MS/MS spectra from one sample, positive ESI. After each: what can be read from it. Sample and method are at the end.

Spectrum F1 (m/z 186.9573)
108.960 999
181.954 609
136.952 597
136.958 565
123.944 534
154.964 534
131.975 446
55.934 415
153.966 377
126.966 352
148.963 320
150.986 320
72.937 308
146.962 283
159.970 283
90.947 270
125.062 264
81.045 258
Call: Reads as inorganic or metal-containing ion. Confidence 0.65. It comes off at 262 s.

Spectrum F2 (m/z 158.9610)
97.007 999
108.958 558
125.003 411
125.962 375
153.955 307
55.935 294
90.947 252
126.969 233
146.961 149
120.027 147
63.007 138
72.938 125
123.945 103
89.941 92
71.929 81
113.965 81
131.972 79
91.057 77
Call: Reads as inorganic or metal-containing ion. Confidence 0.80. It comes off at 258 s.

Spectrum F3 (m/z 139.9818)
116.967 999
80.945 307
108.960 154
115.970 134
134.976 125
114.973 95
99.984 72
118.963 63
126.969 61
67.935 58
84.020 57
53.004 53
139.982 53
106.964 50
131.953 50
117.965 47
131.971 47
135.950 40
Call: Reads as inorganic or metal-containing ion. Confidence 0.65. It comes off at 273 s.

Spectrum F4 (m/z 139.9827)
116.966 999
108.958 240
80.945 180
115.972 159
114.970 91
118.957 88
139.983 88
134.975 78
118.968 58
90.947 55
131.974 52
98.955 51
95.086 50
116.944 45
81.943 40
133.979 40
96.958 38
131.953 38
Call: Reads as inorganic or metal-containing ion. Confidence 0.65. It comes off at 275 s.

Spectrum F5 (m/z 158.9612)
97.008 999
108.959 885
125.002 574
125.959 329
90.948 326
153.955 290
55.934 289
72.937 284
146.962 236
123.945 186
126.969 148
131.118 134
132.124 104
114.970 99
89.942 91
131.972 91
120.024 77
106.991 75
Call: Reads as inorganic or metal-containing ion. Confidence 0.80. It comes off at 272 s.

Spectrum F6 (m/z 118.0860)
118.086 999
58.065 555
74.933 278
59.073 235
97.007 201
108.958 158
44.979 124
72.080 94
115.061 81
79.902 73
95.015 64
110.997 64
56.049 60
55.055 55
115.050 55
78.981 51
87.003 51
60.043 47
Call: Composition C5H12NO2+; not identified further. It comes off at 267 s.

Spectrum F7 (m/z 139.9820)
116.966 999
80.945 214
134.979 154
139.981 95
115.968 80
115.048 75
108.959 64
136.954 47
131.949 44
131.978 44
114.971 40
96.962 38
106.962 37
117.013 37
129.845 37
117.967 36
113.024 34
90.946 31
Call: Reads as inorganic or metal-containing ion. Confidence 0.80. It comes off at 266 s.

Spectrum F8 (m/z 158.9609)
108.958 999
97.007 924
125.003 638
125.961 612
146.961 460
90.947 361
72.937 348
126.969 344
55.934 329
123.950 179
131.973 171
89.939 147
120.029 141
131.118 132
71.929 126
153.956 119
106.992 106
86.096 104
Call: Reads as inorganic or metal-containing ion. Confidence 0.80. It comes off at 259 s.

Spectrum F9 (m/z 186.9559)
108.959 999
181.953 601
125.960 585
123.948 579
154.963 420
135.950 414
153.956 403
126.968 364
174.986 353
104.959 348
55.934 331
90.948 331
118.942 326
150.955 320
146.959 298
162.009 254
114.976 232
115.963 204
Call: Reads as inorganic or metal-containing ion. Confidence 0.65. It comes off at 273 s.

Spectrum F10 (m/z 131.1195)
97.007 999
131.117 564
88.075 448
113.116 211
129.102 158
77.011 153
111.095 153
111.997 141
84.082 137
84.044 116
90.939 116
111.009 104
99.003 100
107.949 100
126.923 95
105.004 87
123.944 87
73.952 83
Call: Small ions: 88.075 C4H10NO+. No formula scored well. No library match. It comes off at 256 s.

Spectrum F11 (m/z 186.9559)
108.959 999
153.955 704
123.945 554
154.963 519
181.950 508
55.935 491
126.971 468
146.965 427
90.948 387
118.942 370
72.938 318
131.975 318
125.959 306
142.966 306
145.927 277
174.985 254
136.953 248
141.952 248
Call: Reads as inorganic or metal-containing ion. Confidence 0.80. It comes off at 261 s.

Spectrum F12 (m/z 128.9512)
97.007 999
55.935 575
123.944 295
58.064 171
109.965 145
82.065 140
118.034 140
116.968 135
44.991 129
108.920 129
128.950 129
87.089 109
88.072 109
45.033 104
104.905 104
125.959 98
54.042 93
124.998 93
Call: No formula scored well. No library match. It comes off at 261 s.

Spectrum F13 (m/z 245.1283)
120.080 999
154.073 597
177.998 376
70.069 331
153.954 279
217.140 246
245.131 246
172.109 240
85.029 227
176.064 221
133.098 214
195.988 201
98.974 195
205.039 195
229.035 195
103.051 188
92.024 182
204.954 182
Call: Composition C14H17N2O2+; not identified further. Some main peaks are unassigned, so the spectrum may be mixed. It comes off at 269 s.

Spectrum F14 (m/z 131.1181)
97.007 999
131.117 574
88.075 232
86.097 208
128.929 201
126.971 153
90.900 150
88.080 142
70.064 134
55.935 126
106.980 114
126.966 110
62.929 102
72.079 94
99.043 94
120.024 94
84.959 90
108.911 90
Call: Best ion formula, uncertain: C6H15N2O+. Some main peaks are unassigned, so the spectrum may be mixed. It comes off at 264 s.

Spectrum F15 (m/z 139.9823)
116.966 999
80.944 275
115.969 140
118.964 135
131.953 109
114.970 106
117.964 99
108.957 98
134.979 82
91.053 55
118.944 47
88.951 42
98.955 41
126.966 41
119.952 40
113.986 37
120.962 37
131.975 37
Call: Reads as inorganic or metal-containing ion. Confidence 0.65. It comes off at 268 s.

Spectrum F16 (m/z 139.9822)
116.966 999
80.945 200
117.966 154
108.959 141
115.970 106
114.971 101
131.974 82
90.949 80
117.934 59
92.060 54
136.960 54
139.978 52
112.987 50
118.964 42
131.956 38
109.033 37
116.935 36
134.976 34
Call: Reads as inorganic or metal-containing ion. Confidence 0.80. It comes off at 263 s.

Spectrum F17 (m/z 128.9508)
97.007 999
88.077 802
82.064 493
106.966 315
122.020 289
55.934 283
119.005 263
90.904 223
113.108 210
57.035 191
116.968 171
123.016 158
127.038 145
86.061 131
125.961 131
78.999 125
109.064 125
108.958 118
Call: Best ion formula, uncertain: C2H3Cl2O2+. This scan alone may not settle the call. Some main peaks are unassigned, so the spectrum may be mixed. It comes off at 266 s.

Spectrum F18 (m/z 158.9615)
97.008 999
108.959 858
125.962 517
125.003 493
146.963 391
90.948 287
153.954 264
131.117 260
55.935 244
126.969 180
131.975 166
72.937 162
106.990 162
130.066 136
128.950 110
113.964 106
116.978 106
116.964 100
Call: Reads as inorganic or metal-containing ion. Confidence 0.80. It comes off at 271 s.

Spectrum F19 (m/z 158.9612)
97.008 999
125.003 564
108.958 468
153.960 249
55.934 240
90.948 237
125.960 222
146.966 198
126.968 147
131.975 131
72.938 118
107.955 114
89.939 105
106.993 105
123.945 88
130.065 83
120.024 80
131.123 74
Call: Reads as inorganic or metal-containing ion. Confidence 0.80. It comes off at 270 s.

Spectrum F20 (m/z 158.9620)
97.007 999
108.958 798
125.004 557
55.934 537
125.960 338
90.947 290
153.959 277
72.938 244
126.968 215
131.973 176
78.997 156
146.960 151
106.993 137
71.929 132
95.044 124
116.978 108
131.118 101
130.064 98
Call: Reads as inorganic or metal-containing ion. Confidence 0.80. It comes off at 260 s.

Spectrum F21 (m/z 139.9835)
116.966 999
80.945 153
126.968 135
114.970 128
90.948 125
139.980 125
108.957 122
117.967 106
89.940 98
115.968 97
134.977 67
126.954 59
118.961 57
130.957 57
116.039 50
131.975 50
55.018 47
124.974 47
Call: Reads as inorganic or metal-containing ion. Confidence 0.65. It comes off at 266 s.

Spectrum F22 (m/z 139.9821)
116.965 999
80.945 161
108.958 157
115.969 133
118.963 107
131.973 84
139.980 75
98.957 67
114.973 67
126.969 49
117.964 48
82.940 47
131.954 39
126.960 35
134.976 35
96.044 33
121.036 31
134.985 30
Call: Reads as inorganic or metal-containing ion. Confidence 0.80. It comes off at 274 s.

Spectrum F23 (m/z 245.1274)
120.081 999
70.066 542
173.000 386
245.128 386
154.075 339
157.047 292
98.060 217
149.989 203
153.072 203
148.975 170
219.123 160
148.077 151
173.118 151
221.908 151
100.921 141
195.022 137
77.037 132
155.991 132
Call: Composition C14H17N2O2+; not identified further. Some main peaks are unassigned, so the spectrum may be mixed. It comes off at 257 s.

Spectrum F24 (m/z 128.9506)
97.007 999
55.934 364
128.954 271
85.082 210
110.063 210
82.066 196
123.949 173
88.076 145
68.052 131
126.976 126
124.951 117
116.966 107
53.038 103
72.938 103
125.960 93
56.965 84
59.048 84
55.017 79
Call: Best ion formula, uncertain: C2H3Cl2O2+. This scan alone may not settle the call. Some main peaks are unassigned, so the spectrum may be mixed. It comes off at 267 s.

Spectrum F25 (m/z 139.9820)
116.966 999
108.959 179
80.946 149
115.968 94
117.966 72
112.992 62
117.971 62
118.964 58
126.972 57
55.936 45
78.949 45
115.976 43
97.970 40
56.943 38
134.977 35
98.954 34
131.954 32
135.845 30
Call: Reads as inorganic or metal-containing ion. Confidence 0.65. It comes off at 264 s.

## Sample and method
Species: Dictyotales
Instrument: UHPLC-ESI-MS qTof
Preparation in this study: Algal samples extracted, analysed by UHPLC-ESI-qTOF MS/MS.
Data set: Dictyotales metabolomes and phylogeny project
